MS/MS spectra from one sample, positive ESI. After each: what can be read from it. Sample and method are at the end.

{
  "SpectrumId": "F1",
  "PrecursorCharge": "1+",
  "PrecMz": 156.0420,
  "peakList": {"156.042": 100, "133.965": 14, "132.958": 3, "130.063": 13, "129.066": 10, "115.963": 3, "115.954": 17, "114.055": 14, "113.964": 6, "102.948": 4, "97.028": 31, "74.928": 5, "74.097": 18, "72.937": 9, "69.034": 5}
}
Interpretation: Likely inorganic or metal-containing ion. A better scan would help confirm this. Elutes at 1.1 min.

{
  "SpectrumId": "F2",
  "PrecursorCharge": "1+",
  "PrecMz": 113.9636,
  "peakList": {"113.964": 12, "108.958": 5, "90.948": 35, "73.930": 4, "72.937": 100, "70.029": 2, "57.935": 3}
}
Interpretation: Probably not a sample metabolite as such: iron adduct ion, FeC2H4NO+. Elutes at 1.1 min.

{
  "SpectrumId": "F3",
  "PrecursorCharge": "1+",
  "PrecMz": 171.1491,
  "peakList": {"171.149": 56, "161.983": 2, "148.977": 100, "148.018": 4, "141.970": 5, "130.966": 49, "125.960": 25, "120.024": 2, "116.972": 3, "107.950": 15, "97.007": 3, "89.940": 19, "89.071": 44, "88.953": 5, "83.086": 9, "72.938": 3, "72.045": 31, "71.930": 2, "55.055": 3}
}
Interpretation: Ion formula probably C9H19N2O+. Some main peaks are unassigned, so the spectrum may be mixed. Elutes at 1.2 min.

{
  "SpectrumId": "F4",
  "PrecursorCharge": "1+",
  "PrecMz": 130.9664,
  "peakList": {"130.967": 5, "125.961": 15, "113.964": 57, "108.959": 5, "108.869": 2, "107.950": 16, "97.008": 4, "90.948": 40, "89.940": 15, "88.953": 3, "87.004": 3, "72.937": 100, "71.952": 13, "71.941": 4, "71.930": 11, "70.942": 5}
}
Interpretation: Likely inorganic or metal-containing ion. Elutes at 1.3 min.

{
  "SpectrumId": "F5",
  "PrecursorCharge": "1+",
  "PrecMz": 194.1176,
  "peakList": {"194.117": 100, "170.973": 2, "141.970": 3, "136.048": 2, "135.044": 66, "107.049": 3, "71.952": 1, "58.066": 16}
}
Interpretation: Tentatively (4-carboxyphenyl)methyl-trimethylazanium, C[N+](C)(C)Cc1ccc(C(=O)O)cc1 or a related isomer (C11H16NO2, [M]+). Elutes at 1.4 min.
Annotated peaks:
- 58.066 = C3H8N+
- 107.049 = C7H7O+ (loss of C4H9NO)
- 135.044 = C8H7O2+ (loss of C3H9N)
- 194.117 = precursor
Possible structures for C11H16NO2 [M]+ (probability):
- (4-carboxyphenyl)methyl-trimethylazanium, C[N+](C)(C)Cc1ccc(C(=O)O)cc1, p=35%
- (3-carboxyphenyl)methyl-trimethylazanium, C[N+](C)(C)Cc1cccc(C(=O)O)c1, p=6%
- none of these, p=59%

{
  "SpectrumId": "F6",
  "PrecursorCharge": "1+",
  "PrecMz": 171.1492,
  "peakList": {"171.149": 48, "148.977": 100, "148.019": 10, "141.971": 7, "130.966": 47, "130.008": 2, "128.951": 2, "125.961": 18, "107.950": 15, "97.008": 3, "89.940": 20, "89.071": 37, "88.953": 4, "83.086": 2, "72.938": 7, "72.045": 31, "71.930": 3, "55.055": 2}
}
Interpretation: Ion formula probably C9H19N2O+. Some main peaks are unassigned, so the spectrum may be mixed. Elutes at 1.4 min.

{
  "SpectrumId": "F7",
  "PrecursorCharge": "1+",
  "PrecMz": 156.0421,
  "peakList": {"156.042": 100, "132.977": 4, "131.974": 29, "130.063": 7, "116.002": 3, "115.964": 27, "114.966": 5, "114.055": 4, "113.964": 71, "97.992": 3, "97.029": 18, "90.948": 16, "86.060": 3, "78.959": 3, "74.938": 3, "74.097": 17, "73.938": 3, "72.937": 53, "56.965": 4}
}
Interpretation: Likely inorganic or metal-containing ion. A better scan would help confirm this. Elutes at 1.4 min.

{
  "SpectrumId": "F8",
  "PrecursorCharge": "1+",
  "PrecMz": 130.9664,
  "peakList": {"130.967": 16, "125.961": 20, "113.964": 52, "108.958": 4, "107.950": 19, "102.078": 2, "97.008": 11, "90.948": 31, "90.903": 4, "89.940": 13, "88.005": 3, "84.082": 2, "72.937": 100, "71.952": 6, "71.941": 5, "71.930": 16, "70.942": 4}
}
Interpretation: Likely inorganic or metal-containing ion. Elutes at 1.5 min.

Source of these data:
Instrument: Q Exactive
Sample: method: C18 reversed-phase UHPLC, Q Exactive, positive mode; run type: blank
Study: SEED - Rat Cecum
